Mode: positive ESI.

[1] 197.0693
m/z 69.0460 (9.0) m/z 70.0173 (6.0) m/z 71.0246 (12.2)(C2H3N2O+)
m/z 82.0404 (4.7)(C3H4N3+) m/z 97.0284 (2.5) m/z 107.0477 (2.6)
m/z 112.0495 (2.6) m/z 125.0235 (3.6) m/z 140.0456 (100.0)(C5H6N3O2+ loss of C2H3NO)
m/z 176.9760 (2.2) m/z 182.0445 (10.1)(C6H6N4O3+•) m/z 183.0437 (3.8)
m/z 197.0675 (13.0)(precursor)
Assignment: [M+H]+ of C7H8N4O3; best candidate, uncertain: 1,7-dimethyluric acid, Cn1c(=O)[nH]c2[nH]c(=O)n(C)c2c1=O. Likely class: Imidazopyrimidines. Estimated probability 0.57. Retention time: 154 s.
Ranked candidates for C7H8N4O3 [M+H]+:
  1,7-dimethyluric acid, Cn1c(=O)[nH]c2[nH]c(=O)n(C)c2c1=O 57%
  6,8-dihydroxy-3,7-dimethylpurin-2-one, Cn1c(=O)[nH]c(=O)c2c1[nH]c(=O)n2C 3%
  not listed 40%

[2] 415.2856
m/z 107.0855 (20.4)(C8H11+) m/z 109.1017 (21.3)(C8H13+) m/z 121.1019 (17.5)(C9H13+)
m/z 133.0982 (8.9) m/z 135.1185 (19.8) m/z 147.1175 (20.6)(C11H15+)
m/z 149.1366 (12.9) m/z 153.0907 (9.4)(C9H13O2+) m/z 173.1331 (9.1)(C13H17+)
m/z 197.0797 (8.8)(C8H14NaO4+) m/z 201.1650 (11.6)(C15H21+) m/z 221.1546 (9.2)(C14H21O2+)
m/z 243.2091 (12.3) m/z 261.1819 (13.1) m/z 357.2802 (39.6)(C24H37O2+ loss of H3NaO2)
m/z 358.2841 (10.4) m/z 413.2440 (9.0) m/z 415.2816 (100.0)(precursor)
Assignment: Likely Deoxycholic acid, CC(CCC(=O)O)C1CCC2C3CCC4CC(O)CCC4(C)C3CC(O)C12C or a close isomer (C24H40O4, [M+Na]+). Likely class: Steroids and steroid derivatives. Estimated probability 0.83. Retention time: 351 s.
Ranked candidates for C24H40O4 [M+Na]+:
  Deoxycholic acid, CC(CCC(=O)O)C1CCC2C3CCC4CC(O)CCC4(C)C3CC(O)C12C 48%
  CC(CCC(=O)O)C1CC(O)C2C3CCC4CC(O)CCC4(C)C3CCC12C 4%
  CC(CCC(=O)O)C1CCC2C3CCC4CC(O)CCC4(C)C3C(O)CC12C 4%
  ChenoDeoxyCholic acid, CC(CCC(=O)O)C1CCC2C3C(O)CC4CC(O)CCC4(C)C3CCC12C 4%
  Isodeoxycholic acid, CC(CCC(=O)O)C1CCC2C3C(O)CC4CCCCC4(C)C3CC(O)C12C 4%
  not listed 36%

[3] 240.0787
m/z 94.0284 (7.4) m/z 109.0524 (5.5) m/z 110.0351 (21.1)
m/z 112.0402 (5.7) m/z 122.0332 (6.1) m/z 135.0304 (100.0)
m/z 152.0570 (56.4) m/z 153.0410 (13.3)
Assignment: Low-mass fragments fit 112.0402 C5H6NO2+, 110.0351 C4H4N3O+. Retention time: 41 s.

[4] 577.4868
m/z 95.0853 (16.0)(C7H11+) m/z 109.1012 (22.5)(C8H13+) m/z 121.1007 (15.4)(C9H13+)
m/z 135.1171 (35.8)(C10H15+) m/z 149.1330 (50.9)(C11H17+) m/z 163.1501 (28.9)
m/z 177.1643 (15.4)(C13H21+) m/z 189.1651 (17.2)(C14H21+) m/z 201.1833 (20.3)
m/z 217.1936 (17.4) m/z 223.1690 (15.8)(C14H23O2+) m/z 235.1698 (15.5)(C15H23O2+)
m/z 249.1849 (20.1)(C16H25O2+) m/z 323.2760 (31.5) m/z 341.2855 (20.4)
m/z 359.2961 (100.0)(C24H39O2+) m/z 360.2980 (18.4) m/z 399.2895 (21.0)
Assignment: Ion formula probably C36H65O5+. The call may need more than this one scan. Estimated probability 0.57. Retention time: 439 s.

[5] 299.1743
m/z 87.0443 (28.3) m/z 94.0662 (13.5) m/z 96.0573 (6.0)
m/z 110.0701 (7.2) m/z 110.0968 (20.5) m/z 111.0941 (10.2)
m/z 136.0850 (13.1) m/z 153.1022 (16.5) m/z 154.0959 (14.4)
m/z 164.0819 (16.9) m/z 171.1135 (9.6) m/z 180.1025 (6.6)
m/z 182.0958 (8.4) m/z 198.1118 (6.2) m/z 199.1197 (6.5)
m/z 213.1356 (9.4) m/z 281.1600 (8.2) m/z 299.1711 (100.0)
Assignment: Candidate ion formulas, none certain: C13H23N4O4+ 0.52. If right, neutral C13H22N4O4, [M+H]+. If C13H23N4O4+: fragments: 213.1356 C9H17N4O2+, 199.1197 C8H15N4O2+, 180.1025 C10H14NO2+, 171.1135 C8H15N2O2+, 164.0819 C8H10N3O+, 153.1022 C8H13N2O+, 110.0968 C7H12N+, 94.0662 C6H8N+, 87.0443 C4H7O2+. Retention time: 174 s.

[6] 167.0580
m/z 67.0303 (6.4) m/z 81.0096 (13.8) m/z 82.0395 (24.1)(C3H4N3+ loss of C3H3NO2)
m/z 84.9603 (16.0) m/z 110.0358 (100.0)(C4H4N3O+ loss of C2H3NO) m/z 116.9635 (4.6)
m/z 135.0331 (4.6)
Assignment: [M+H]+ of C6H6N4O2; best candidate, uncertain: 1-Methylxanthine, Cn1c(=O)[nH]c2nc[nH]c2c1=O. Estimated probability 0.50. Retention time: 77 s.
Ranked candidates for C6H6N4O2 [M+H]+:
  1-Methylxanthine, Cn1c(=O)[nH]c2nc[nH]c2c1=O 50%
  3-imino-5-methylpyrrolo[3,4-c]pyrazole-4,6-diol, Cn1c(O)c2c(c1O)C(=N)N=N2 10%
  5-hydroxy-4,7-dihydro-1H-imidazo[4,5-e][1,4]diazepin-8-one, O=C1NC=C(O)Nc2nc[nH]c21 5%
  not listed 35%

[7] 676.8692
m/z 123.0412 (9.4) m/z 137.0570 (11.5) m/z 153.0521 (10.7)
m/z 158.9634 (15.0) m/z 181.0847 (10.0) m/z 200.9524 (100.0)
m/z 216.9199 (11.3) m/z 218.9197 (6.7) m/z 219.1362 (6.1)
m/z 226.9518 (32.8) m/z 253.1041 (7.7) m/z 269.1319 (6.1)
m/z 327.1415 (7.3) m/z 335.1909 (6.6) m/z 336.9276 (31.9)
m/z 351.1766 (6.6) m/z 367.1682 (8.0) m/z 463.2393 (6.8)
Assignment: Reads as inorganic or metal-containing ion. Estimated probability 0.80. Retention time: 715 s.

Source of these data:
Species: Homo sapiens
Instrument: maXis
Clinical group: Crohn's disease
Material: feces
Title: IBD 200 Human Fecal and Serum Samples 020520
Keywords: human, fecal, IBD
